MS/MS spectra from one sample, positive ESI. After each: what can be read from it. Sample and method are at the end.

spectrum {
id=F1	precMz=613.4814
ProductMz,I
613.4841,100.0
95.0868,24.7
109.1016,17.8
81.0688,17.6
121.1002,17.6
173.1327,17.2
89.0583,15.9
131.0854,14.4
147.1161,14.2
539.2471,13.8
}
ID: Composition C39H65O5+; not identified further. Retention 1511 s.

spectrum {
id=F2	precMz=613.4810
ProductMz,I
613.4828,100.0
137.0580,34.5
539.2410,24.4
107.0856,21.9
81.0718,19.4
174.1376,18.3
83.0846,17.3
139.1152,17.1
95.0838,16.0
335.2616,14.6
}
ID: Tentative composition C39H65O5+. Some main peaks are unassigned, so the spectrum may be mixed. Retention 1512 s.

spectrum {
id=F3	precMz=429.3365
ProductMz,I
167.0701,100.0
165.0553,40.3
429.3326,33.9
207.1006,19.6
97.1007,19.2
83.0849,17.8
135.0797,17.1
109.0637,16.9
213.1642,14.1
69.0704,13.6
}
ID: Composition C28H45O3+; not identified further. This scan alone may not settle the call. Retention 1513 s.
Annotated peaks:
- 69.0704 C5H9+
- 83.0849 C6H11+
- 97.1007 C7H13+
- 109.0637 C7H9O+
- 135.0797 C9H11O+
- 165.0553 C9H9O3+
- 167.0701 C9H11O3+
- 207.1006 C12H15O3+
- 213.1642 C16H21+
- 429.3326 precursor

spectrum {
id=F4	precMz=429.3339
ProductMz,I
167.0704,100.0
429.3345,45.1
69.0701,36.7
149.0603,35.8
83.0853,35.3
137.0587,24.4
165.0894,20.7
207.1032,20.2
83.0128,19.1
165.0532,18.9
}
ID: Tentative composition C28H45O3+. Retention 1514 s.
Annotated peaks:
- 69.0701 C5H9+
- 83.0128 C4H3O2+
- 83.0853 C6H11+
- 137.0587 C8H9O2+
- 149.0603 C9H9O2+
- 167.0704 C9H11O3+
- 429.3345 precursor

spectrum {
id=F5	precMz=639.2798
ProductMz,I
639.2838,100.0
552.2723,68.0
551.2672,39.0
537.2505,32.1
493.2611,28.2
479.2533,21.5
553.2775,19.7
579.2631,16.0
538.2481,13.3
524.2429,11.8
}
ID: Tentative composition C36H39N4O7+. Retention 1514 s.
Annotated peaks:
- 479.2533 C28H35N2O5+
- 493.2611 C31H33N4O2+
- 524.2429 C33H34NO5+
- 537.2505 C32H33N4O4+
- 538.2481 C33H34N2O5+•
- 551.2672 C33H35N4O4+ (loss of C3H4O3)
- 639.2838 precursor

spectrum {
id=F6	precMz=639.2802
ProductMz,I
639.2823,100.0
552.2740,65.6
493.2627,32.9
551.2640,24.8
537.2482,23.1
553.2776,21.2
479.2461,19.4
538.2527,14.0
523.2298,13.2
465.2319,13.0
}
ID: Tentative composition C36H39N4O7+. Class: Tetrapyrroles and derivatives. Retention 1515 s.
Annotated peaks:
- 479.2461 C35H31N2+
- 537.2482 C32H33N4O4+
- 551.2640 C33H35N4O4+ (loss of C3H4O3)
- 552.2740 C35H38NO5+ (loss of CHN3O2)
- 639.2823 precursor

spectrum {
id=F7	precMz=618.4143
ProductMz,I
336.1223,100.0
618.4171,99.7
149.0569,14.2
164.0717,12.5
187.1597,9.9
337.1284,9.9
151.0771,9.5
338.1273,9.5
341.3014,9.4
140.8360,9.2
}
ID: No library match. No formula scored well. Retention 1515 s.

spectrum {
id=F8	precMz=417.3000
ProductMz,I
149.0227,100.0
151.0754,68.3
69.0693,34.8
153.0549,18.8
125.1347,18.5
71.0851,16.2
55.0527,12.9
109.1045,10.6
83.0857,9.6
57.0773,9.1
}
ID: Tentative composition C26H41O4+. Class: Benzene and substituted derivatives. Retention 1517 s.
Possible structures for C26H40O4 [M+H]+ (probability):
- 2-[(E)-octadec-2-enoxy]carbonylbenzoic acid, CCCCCCCCCCCCCCCC=CCOC(=O)c1ccccc1C(=O)O (4%)
- 2-[(Z)-octadec-9-enoxy]carbonylbenzoic acid, CCCCCCCCC=CCCCCCCCCOC(=O)c1ccccc1C(=O)O (4%)
- 2-[(E)-octadec-3-enoxy]carbonylbenzoic acid, CCCCCCCCCCCCCCC=CCCOC(=O)c1ccccc1C(=O)O (4%)
- 2-[(E)-octadec-4-enoxy]carbonylbenzoic acid, CCCCCCCCCCCCCC=CCCCOC(=O)c1ccccc1C(=O)O (3%)
- none of these (85%)
Annotated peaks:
- 69.0693 C5H9+
- 71.0851 C5H11+
- 83.0857 C6H11+
- 149.0227 C8H5O3+
- 151.0754 C9H11O2+
- 153.0549 C8H9O3+

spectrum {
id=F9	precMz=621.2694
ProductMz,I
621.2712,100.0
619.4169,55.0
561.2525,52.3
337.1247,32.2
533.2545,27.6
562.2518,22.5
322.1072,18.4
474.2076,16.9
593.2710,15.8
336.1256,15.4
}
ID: Tentative composition C36H37N4O6+. This scan alone may not settle the call. Retention 1519 s.

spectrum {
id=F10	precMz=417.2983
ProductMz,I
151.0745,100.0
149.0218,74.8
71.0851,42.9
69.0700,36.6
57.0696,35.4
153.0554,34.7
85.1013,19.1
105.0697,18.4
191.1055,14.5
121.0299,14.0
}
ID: Ion C26H41O4+, likely [M+H]+ of C26H40O4; structure open. Retention 1519 s.
Possible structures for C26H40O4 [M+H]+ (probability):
- 1-O-decyl 2-O-(2-ethylcyclohexyl) benzene-1,2-dicarboxylate, CCCCCCCCCCOC(=O)c1ccccc1C(=O)OC1CCCCC1CC (31%)
- 2-O-pent-4-enyl 1-O-tridecyl benzene-1,2-dicarboxylate, C=CCCCOC(=O)c1ccccc1C(=O)OCCCCCCCCCCCCC (7%)
- 2-[(E)-octadec-3-enoxy]carbonylbenzoic acid, CCCCCCCCCCCCCCC=CCCOC(=O)c1ccccc1C(=O)O (4%)
- none of these (58%)
Annotated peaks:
- 57.0696 C4H9+
- 69.0700 C5H9+
- 71.0851 C5H11+
- 85.1013 C6H13+
- 105.0697 C8H9+
- 151.0745 C9H11O2+
- 191.1055 C12H15O2+

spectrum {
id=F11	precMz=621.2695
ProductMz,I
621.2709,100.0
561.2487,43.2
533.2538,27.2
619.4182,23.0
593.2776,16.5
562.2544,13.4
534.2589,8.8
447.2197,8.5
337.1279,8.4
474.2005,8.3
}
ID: Ion C36H37N4O6+, likely [M+H]+ of C36H36N4O6; structure open. Class: Tetrapyrroles and derivatives. This scan alone may not settle the call. Retention 1520 s.
Annotated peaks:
- 337.1279 C18H17N4O3+
- 447.2197 C31H29NO2+•
- 474.2005 C27H28N3O5+
- 533.2538 C33H33N4O3+ (loss of C3H4O3)
- 561.2487 C34H33N4O4+ (loss of C2H4O2)
- 593.2776 C35H37N4O5+ (loss of CO)
- 621.2709 precursor

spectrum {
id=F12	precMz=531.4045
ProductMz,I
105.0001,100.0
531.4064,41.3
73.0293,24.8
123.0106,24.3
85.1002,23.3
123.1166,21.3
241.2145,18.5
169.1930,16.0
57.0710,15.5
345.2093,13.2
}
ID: [M+H]+ of C30H58O5S; probably CCCCCCCCCCCCOC(=O)CCSCCC(=O)OCCCCCCC(O)CCCCC or a near isomer. Class: Carboxylic acids and derivatives. Retention 1523 s.
Possible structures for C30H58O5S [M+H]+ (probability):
- Didodecyl 3,3'-sulphinylbispropionate, CCCCCCCCCCCCOC(=O)CC[S+]([O-])CCC(=O)OCCCCCCCCCCCC (21%)
- CCCCCCCCCCCCOC(=O)CCSCCC(=O)OCCCCCCC(O)CCCCC (8%)
- none of these (71%)
Annotated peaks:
- 85.1002 C6H13+
- 105.0001 C3H5O2S+
- 123.0106 C3H7O3S+
- 123.1166 C9H15+
- 241.2145 C15H29O2+
- 345.2093 C18H33O4S+
- 531.4064 precursor

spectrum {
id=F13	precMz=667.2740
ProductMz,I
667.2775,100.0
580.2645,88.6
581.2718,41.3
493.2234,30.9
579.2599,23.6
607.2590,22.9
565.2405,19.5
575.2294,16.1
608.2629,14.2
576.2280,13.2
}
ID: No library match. No formula scored well. Losses from the precursor: C3H2O3 to 581.2718. Retention 1523 s.

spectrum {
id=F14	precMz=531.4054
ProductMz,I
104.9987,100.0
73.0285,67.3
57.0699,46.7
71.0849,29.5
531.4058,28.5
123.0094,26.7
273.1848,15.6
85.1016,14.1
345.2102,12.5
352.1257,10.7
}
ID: Composition C30H59O5S+; not identified further. This scan alone may not settle the call. Retention 1525 s.
Annotated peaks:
- 57.0699 C4H9+
- 71.0849 C5H11+
- 73.0285 C3H5O2+
- 85.1016 C6H13+
- 273.1848 C18H25O2+
- 345.2102 C18H33O4S+
- 531.4058 precursor

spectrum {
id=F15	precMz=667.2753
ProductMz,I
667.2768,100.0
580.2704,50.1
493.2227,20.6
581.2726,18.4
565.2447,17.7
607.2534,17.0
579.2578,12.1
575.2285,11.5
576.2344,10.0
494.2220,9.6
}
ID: Tentative composition C37H39N4O8+. The call may need more than this one scan. Retention 1525 s.
Annotated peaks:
- 494.2220 C34H28N3O+
- 565.2447 C33H33N4O5+
- 575.2285 C34H31N4O5+ (loss of C3H8O3)
- 579.2578 C34H35N4O5+ (loss of C3H4O3)
- 580.2704 C36H38NO6+ (loss of CHN3O2)
- 607.2534 C35H35N4O6+ (loss of C2H4O2)
- 667.2768 precursor

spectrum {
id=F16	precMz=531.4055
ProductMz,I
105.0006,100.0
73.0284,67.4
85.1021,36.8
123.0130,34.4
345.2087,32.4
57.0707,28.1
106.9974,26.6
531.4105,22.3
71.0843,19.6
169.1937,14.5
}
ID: [M+H]+ of C30H58O5S; probably CCCCCCCCCCCCOC(=O)CCSCCC(=O)OCCCCCCC(O)CCCCC or a near isomer. Class: Carboxylic acids and derivatives. Retention 1525 s.
Possible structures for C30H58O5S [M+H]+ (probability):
- Didodecyl 3,3'-sulphinylbispropionate, CCCCCCCCCCCCOC(=O)CC[S+]([O-])CCC(=O)OCCCCCCCCCCCC (30%)
- CCCCCCCCCCCCOC(=O)CCSCCC(=O)OCCCCCCC(O)CCCCC (15%)
- CCCCCCCCCCCCOC(=O)CCSCC(O)C(=O)OCCCCCCCCCCCC (9%)
- none of these (46%)
Annotated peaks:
- 57.0707 C4H9+
- 73.0284 C3H5O2+
- 105.0006 C3H5O2S+
- 106.9974 C2H3O5+
- 169.1937 C12H25+
- 345.2087 C18H33O4S+
- 531.4105 precursor

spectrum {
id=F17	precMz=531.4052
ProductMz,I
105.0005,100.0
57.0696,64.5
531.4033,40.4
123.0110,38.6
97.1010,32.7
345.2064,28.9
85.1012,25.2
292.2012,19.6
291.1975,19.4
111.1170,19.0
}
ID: [M+H]+ of C30H58O5S; probably CCCCCCCCCCCCOC(=O)CCSCCC(=O)OCCCCCCC(O)CCCCC or a near isomer. Class: Carboxylic acids and derivatives. Retention 1526 s.
Possible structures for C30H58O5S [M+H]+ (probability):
- CCCCCCCCCCCCOC(=O)CCSCCC(=O)OCCCCCCC(O)CCCCC (8%)
- Didodecyl 3,3'-sulphinylbispropionate, CCCCCCCCCCCCOC(=O)CC[S+]([O-])CCC(=O)OCCCCCCCCCCCC (5%)
- none of these (87%)
Annotated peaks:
- 57.0696 C4H9+
- 85.1012 C6H13+
- 97.1010 C7H13+
- 105.0005 C3H5O2S+
- 111.1170 C8H15+
- 123.0110 C3H7O3S+
- 291.1975 C15H31O3S+
- 292.2012 C18H28O3+•

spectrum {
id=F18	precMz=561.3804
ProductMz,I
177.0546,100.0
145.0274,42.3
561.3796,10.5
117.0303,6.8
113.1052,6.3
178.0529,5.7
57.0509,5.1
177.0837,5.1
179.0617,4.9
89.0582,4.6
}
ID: Tentatively COc1cc(C=CC(=O)OCC2COC(=O)CCCCCCCCCCCCCCCCCCCO2)ccc1O (C33H52O7, [M+H]+). This scan alone may not settle the call. Retention 1526 s.
Possible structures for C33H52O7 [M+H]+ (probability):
- COc1cc(C=CC(=O)OCC2COC(=O)CCCCCCCCCCCCCCCCCCCO2)ccc1O (69%)
- none of these (31%)
Annotated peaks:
- 145.0274 C9H5O2+
- 177.0546 C10H9O3+
- 561.3796 precursor

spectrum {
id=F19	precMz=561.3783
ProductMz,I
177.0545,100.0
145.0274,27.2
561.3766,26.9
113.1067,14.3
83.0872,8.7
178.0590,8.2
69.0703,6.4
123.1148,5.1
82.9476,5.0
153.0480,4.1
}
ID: [M+H]+ of C33H52O7, probably COc1cc(C=CC(=O)OCC2COC(=O)CCCCCCCCCCCCCCCCCCCO2)ccc1O. Retention 1527 s.
Possible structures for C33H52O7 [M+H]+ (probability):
- COc1cc(C=CC(=O)OCC2COC(=O)CCCCCCCCCCCCCCCCCCCO2)ccc1O (70%)
- none of these (30%)
Annotated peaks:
- 69.0703 C5H9+
- 145.0274 C9H5O2+
- 177.0545 C10H9O3+ feruloyl acylium
- 561.3766 precursor

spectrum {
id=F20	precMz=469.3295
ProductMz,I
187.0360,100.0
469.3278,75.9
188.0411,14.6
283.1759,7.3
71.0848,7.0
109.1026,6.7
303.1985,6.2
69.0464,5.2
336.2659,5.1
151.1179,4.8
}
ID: Tentative composition C30H45O4+. This scan alone may not settle the call. Some main peaks are unassigned, so the spectrum may be mixed. Retention 1528 s.

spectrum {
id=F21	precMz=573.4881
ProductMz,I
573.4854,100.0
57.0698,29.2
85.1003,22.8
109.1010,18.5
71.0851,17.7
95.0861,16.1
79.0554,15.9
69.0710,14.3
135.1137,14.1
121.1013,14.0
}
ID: Tentative composition C37H65O4+. Retention 1528 s.
Annotated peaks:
- 57.0698 C4H9+
- 71.0851 C5H11+
- 85.1003 C6H13+
- 95.0861 C7H11+
- 109.1010 C8H13+
- 121.1013 C9H13+
- 573.4854 precursor

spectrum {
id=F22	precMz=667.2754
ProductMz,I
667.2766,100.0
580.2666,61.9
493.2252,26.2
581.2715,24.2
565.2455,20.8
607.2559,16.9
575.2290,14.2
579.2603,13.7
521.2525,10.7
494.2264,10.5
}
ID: Tentative composition C37H39N4O8+. The call may need more than this one scan. Retention 1528 s.
Annotated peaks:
- 565.2455 C33H33N4O5+
- 575.2290 C34H31N4O5+ (loss of C3H8O3)
- 579.2603 C34H35N4O5+ (loss of C3H4O3)
- 607.2559 C35H35N4O6+ (loss of C2H4O2)
- 667.2766 precursor

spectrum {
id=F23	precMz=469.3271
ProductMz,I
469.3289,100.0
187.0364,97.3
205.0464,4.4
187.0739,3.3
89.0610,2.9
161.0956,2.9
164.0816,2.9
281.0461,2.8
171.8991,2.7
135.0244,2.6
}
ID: Tentative composition C30H45O4+. This scan alone may not settle the call. Retention 1528 s.

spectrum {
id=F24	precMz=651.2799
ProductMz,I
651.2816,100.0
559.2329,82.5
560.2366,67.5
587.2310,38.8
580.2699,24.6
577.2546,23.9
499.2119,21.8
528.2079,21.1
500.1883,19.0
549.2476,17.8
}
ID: Tentative composition C37H39N4O7+. Retention 1529 s.
Annotated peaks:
- 500.1883 C36H24N2O+•
- 549.2476 C33H33N4O4+
- 559.2329 C34H31N4O4+ (loss of C3H8O3)
- 560.2366 C31H34N3O7+ (loss of C6H5N)
- 580.2699 C36H38NO6+ (loss of CHN3O)
- 587.2310 C35H31N4O5+ (loss of C2H8O2)
- 651.2816 precursor

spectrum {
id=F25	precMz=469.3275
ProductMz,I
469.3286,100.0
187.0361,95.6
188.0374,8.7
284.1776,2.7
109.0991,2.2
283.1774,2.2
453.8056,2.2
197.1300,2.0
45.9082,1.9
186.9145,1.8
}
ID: Tentative composition C30H45O4+. This scan alone may not settle the call. Retention 1529 s.

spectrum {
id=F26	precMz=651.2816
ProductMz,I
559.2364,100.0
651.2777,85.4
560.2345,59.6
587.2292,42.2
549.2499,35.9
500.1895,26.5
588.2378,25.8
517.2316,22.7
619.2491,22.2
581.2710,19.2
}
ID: Tentative composition C37H39N4O7+. This scan alone may not settle the call. Retention 1530 s.
Annotated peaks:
- 500.1895 C36H24N2O+•
- 517.2316 C30H33N2O6+
- 549.2499 C33H33N4O4+
- 559.2364 C36H33NO5+•
- 587.2292 C35H31N4O5+ (loss of C2H8O2)
- 651.2777 precursor

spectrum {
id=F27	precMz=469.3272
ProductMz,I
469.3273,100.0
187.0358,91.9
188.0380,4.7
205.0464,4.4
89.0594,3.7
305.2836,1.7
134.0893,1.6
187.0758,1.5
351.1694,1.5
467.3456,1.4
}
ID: Tentative composition C30H45O4+. This scan alone may not settle the call. Retention 1530 s.

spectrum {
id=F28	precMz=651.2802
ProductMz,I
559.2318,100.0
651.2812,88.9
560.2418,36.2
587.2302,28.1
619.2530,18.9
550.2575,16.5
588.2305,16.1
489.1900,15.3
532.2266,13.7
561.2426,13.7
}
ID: Tentative composition C37H39N4O7+. This scan alone may not settle the call. Retention 1531 s.
Annotated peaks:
- 532.2266 C36H28N4O+•
- 550.2575 C35H36NO5+
- 559.2318 C34H31N4O4+ (loss of C3H8O3)
- 560.2418 C36H34NO5+ (loss of CH5N3O2)
- 587.2302 C35H31N4O5+ (loss of C2H8O2)
- 619.2530 C36H35N4O6+ (loss of CH4O)
- 651.2812 precursor

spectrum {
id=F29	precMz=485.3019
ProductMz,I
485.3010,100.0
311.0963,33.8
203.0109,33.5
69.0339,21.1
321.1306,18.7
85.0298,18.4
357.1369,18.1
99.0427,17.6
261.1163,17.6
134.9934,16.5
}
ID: Tentative composition C28H46KO4+. Another ion of the same compound would help confirm this. Some main peaks are unassigned, so the spectrum may be mixed. Retention 1531 s.

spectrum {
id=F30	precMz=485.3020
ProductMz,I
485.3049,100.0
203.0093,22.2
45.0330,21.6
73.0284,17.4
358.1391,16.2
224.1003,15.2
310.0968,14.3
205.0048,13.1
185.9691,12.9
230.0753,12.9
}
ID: Tentative composition C28H46KO4+. Another ion of the same compound would help confirm this. Retention 1531 s.

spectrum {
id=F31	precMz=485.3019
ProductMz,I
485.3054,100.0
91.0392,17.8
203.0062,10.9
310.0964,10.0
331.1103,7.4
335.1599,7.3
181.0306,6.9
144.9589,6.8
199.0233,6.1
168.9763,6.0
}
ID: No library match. No formula scored well. By mass alone: 91.0392 C3H7O3+. Retention 1534 s.

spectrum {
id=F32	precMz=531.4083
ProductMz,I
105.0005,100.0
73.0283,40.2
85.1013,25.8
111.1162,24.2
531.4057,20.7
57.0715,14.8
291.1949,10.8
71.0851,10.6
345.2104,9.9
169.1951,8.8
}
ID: [M+H]+ of C30H58O5S; probably CCCCCCCCCCCCOC(=O)CCSCCC(=O)OCCCCCCC(O)CCCCC or a near isomer. Class: Carboxylic acids and derivatives. Retention 1537 s.
Possible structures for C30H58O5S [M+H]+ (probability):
- Didodecyl 3,3'-sulphinylbispropionate, CCCCCCCCCCCCOC(=O)CC[S+]([O-])CCC(=O)OCCCCCCCCCCCC (30%)
- CCCCCCCCCCCCOC(=O)CCSCCC(=O)OCCCCCCC(O)CCCCC (5%)
- CCCCCCCCCCCCOC(=O)CCSCC(O)C(=O)OCCCCCCCCCCCC (4%)
- CC(C)CCCCCCCCCOC(=O)CC[S+]([O-])CCC(=O)OCCCCCCCCCC(C)C (in silico) (3%)
- CCCCCCCCCCCCOC(=O)CCSCCC(=O)OCCCCCCCCCCCCO (in silico) (3%)
- none of these (55%)
Annotated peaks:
- 71.0851 C5H11+
- 73.0283 C3H5O2+
- 85.1013 C6H13+
- 105.0005 C3H5O2S+
- 111.1162 C8H15+
- 169.1951 C12H25+
- 291.1949 C18H27O3+
- 345.2104 C18H33O4S+
- 531.4057 precursor

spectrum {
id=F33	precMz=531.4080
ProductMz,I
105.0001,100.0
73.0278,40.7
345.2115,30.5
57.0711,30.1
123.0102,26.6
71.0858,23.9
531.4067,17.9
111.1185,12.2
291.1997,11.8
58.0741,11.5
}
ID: Tentatively CCCCCCCCCCCCOC(=O)CCSCCC(=O)OCCCCCCC(O)CCCCC or a related isomer (C30H58O5S, [M+H]+). This scan alone may not settle the call. Retention 1538 s.
Possible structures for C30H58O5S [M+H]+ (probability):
- CCCCCCCCCCCCOC(=O)CCSCCC(=O)OCCCCCCC(O)CCCCC (20%)
- Didodecyl 3,3'-sulphinylbispropionate, CCCCCCCCCCCCOC(=O)CC[S+]([O-])CCC(=O)OCCCCCCCCCCCC (15%)
- CCCCCCCCCCCCOC(=O)CCSCC(O)C(=O)OCCCCCCCCCCCC (3%)
- none of these (62%)
Annotated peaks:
- 71.0858 C5H11+
- 73.0278 C3H5O2+
- 105.0001 C3H5O2S+
- 123.0102 C3H7O3S+
- 291.1997 C15H31O3S+
- 531.4067 precursor

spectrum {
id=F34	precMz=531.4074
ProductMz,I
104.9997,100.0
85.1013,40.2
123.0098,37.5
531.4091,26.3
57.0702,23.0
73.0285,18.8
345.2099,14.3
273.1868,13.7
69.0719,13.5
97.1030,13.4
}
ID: [M+H]+ of C30H58O5S; probably CCCCCCCCCCCCOC(=O)CCSCCC(=O)OCCCCCCC(O)CCCCC or a near isomer. Class: Carboxylic acids and derivatives. Retention 1538 s.
Possible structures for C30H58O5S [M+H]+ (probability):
- CCCCCCCCCCCCOC(=O)CCSCCC(=O)OCCCCCCC(O)CCCCC (22%)
- Didodecyl 3,3'-sulphinylbispropionate, CCCCCCCCCCCCOC(=O)CC[S+]([O-])CCC(=O)OCCCCCCCCCCCC (16%)
- CCCCCCCCCCCCOC(=O)CCSCC(O)C(=O)OCCCCCCCCCCCC (4%)
- none of these (58%)
Annotated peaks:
- 57.0702 C4H9+
- 73.0285 C3H5O2+
- 85.1013 C6H13+
- 104.9997 C3H5O2S+
- 123.0098 C3H7O3S+
- 273.1868 C15H29O2S+
- 345.2099 C18H33O4S+
- 531.4091 precursor

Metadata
Organism or sample type: Nepenthes x ventrata
MS platform: Bruker Daltonics maXis series
Preparation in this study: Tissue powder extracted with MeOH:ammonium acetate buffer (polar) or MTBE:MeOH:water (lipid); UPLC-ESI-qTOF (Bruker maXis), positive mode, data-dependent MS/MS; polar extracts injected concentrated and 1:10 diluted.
Treatment: fed Drosophila melanogaster
Method: concentrated injection, positive mode
Material: leaf blade
Extract: polar (methanol buffer)
Time: 72 h
Dataset: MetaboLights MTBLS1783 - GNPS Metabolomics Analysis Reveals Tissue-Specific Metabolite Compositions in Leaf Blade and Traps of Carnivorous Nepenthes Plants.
